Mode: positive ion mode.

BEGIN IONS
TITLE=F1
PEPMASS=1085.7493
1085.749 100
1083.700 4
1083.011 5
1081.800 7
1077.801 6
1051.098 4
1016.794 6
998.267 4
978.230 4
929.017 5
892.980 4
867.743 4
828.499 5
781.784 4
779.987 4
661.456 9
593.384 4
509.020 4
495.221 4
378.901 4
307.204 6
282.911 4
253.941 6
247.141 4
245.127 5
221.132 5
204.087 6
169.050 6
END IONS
Tentative composition C54H110NaO19+. This ion alone may not settle the call. RT 414 s.

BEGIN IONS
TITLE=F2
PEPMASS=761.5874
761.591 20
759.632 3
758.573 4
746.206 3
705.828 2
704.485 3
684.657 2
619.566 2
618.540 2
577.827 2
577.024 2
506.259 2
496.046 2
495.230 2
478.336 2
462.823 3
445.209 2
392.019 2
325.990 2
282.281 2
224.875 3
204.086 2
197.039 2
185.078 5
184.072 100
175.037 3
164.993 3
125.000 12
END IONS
Likely the lipid PC 34:1 (C42H82NO8P, [M+H]+). What was isolated is the M+1 isotope of that ion. (p = 0.76). RT 421 s.

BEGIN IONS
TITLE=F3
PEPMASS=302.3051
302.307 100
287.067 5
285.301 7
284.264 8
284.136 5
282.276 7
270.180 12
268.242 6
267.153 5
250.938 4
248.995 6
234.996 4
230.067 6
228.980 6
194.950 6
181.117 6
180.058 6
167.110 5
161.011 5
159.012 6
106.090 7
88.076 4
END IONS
Tentative composition C18H40NO2+. A better scan would help confirm this. RT 314 s.

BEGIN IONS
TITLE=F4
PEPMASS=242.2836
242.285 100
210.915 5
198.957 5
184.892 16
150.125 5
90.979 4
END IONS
Tentative composition C16H36N+. A better scan would help confirm this. RT 472 s.

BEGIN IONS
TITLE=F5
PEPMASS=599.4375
596.301 8
555.072 7
529.002 8
525.590 10
515.096 9
506.129 7
474.263 9
367.190 6
367.160 11
354.917 7
349.256 7
331.004 9
304.181 8
301.224 9
291.217 22 C15H31O5+
291.145 7 C13H23O7+
270.020 9
268.913 9
261.007 8
251.180 7 C19H23+
234.171 8
233.169 23
230.972 6
175.134 74 C9H19O3+
135.879 8
135.102 22 C6H15O3+
117.092 100 C6H13O2+
115.076 10 C6H11O2+
END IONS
[M+H]+ of C30H62O11; best candidate, uncertain: PPG (10), CC(O)COC(C)COC(C)COC(C)COC(C)COC(C)COC(C)COC(C)COC(C)COC(C)CO. (p = 0.54). RT 294 s.
Candidates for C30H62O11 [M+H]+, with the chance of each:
54% PPG (10), CC(O)COC(C)COC(C)COC(C)COC(C)COC(C)COC(C)COC(C)COC(C)COC(C)CO
19% CC(O)COC(C)COC(C)COC(C)COC(C)COCC(C)OCC(C)OCC(C)OCC(C)OCC(C)O
27% not listed

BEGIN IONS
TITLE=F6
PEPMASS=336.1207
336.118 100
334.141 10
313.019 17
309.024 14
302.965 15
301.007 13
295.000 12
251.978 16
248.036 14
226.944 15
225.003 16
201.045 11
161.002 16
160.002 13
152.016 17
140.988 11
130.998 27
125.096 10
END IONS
The ion is C18H19NNaO4+. This ion alone may not settle the call. RT 294 s.

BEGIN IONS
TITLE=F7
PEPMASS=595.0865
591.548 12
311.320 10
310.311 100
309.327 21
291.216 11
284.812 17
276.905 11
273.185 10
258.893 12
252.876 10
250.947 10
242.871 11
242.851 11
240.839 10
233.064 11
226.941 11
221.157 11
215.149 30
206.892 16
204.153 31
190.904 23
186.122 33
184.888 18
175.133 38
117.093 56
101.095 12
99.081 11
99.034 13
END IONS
No confident formula. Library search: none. RT 542 s.

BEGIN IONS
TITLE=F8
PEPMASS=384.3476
381.142 10
366.343 5
340.339 6
339.349 26
338.343 100 C22H44NO+ (CH2O2 lost)
324.326 5 C21H42NO+ (C2H4O2 lost)
322.310 6 C21H40NO+ (C2H6O2 lost)
321.315 19 C22H41O+ (CH5NO2 lost)
314.989 5
304.320 8
300.854 5
252.941 5
205.198 5
205.176 5
184.885 5
171.144 5
170.156 8
95.086 24 C7H11+
82.951 12
END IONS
Likely formula C23H45NO3 ([M+H]+, ion C23H46NO3+). (p = 0.77). RT 459 s.

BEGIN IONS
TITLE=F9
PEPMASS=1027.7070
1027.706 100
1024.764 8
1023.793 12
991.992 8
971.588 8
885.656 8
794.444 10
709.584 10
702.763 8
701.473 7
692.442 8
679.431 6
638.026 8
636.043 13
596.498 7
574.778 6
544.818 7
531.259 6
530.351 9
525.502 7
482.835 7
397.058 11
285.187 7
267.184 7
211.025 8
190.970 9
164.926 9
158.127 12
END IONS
Tentative composition C51H104NaO18+. This ion alone may not settle the call. RT 402 s.

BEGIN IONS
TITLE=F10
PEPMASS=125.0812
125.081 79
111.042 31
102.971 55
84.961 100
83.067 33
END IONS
Tentative composition C5H9N4+. A better scan would help confirm this. RT 379 s.

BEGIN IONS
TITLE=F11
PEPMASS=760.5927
758.572 3
757.575 2
743.419 1
699.491 1
676.014 2
674.187 2
598.992 1
559.341 1
534.042 2
517.335 2
503.089 2
445.224 2
416.808 1
381.991 2
359.207 1
339.285 2
310.986 2
265.028 1
245.222 2
243.078 2
239.097 2
230.928 1
200.949 3
198.977 2
185.075 5
184.074 100 C5H15NO4P+
177.036 2
87.100 3
END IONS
Likely formula C42H82NO8P ([M+H]+, ion C42H83NO8P+). Class: Glycerophospholipids. A better scan would help confirm this. (p = 0.80). RT 413 s.

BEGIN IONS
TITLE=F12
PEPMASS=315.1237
313.208 5
313.100 9
293.080 6
278.108 5
262.272 4
250.919 4
219.024 9
206.988 5
205.041 7
176.091 7
160.199 6
159.060 6
150.063 17
149.059 100 C9H9O2+ (C9H10O3 lost)
149.036 7
142.100 7
137.065 8
END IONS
Tentative composition C18H19O5+. (p = 0.68). RT 156 s.

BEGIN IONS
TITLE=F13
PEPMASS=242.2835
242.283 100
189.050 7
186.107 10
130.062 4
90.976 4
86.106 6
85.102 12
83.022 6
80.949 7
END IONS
Tentative composition C16H36N+. RT 430 s.

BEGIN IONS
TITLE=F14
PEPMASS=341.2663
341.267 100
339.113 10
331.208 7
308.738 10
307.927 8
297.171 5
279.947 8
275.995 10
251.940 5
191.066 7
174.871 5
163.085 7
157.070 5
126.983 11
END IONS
Tentative composition C20H37O4+. A better scan would help confirm this. RT 393 s.

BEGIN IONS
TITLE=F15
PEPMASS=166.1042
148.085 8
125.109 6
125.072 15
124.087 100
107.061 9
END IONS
No confident formula. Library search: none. RT 465 s.

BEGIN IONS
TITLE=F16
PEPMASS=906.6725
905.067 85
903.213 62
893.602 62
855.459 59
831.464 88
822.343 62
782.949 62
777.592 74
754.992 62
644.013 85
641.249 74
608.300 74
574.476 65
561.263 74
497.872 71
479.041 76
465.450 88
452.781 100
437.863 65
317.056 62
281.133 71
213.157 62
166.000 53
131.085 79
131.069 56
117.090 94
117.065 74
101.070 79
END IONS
Tentative composition C45H96NO16+. This ion alone may not settle the call. Some main peaks are unassigned, so the spectrum may be mixed. RT 373 s.

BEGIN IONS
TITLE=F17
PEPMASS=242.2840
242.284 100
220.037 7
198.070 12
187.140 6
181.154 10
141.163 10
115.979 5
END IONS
The ion is C16H36N+. RT 403 s.

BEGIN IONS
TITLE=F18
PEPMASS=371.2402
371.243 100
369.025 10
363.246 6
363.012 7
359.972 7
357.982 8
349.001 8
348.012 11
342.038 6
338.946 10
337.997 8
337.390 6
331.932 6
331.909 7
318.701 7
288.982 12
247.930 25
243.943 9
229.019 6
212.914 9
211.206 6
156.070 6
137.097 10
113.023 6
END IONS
Low-mass fragments fit 137.097 C9H13O+, 113.023 C5H5O3+. No confident formula. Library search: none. RT 270 s.

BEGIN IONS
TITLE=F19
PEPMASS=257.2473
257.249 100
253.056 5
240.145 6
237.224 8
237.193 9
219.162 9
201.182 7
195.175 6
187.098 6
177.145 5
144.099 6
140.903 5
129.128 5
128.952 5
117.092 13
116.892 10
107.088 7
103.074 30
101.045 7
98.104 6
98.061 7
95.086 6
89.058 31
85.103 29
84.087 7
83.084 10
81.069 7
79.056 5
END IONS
The ion is C16H33O2+. RT 450 s.

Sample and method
Mass spectrometer: impact
Sample: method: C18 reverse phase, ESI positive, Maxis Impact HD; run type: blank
Study: Malawi Legume Study
Keywords: Stool, metabolomics
